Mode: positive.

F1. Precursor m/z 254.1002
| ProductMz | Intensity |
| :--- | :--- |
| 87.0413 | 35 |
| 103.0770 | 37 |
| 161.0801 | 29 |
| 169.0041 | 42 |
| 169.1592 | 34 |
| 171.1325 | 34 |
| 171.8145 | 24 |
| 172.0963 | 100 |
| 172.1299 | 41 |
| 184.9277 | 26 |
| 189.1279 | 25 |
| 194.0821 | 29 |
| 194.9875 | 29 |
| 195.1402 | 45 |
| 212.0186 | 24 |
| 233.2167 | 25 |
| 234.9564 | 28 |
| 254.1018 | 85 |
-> [M+Na]+ of C10H17NO5; best candidate, uncertain: 2-[acetyl(2-acetyloxyethyl)amino]ethyl acetate, CC(=O)OCCN(CCOC(C)=O)C(C)=O. Much of the strong signal is not assigned to this ion. Observed at 4.6 min.

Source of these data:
Species: Homo sapiens
Mass spectrometer: maXis
Study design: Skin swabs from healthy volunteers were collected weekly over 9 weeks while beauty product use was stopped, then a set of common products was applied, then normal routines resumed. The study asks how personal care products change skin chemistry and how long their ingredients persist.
Sample metadata: treatment: personal products before study; time: week 0; clinical group: healthy; material: skin swab, Face; method: C18 positive ESI, maXis Q-TOF
Title: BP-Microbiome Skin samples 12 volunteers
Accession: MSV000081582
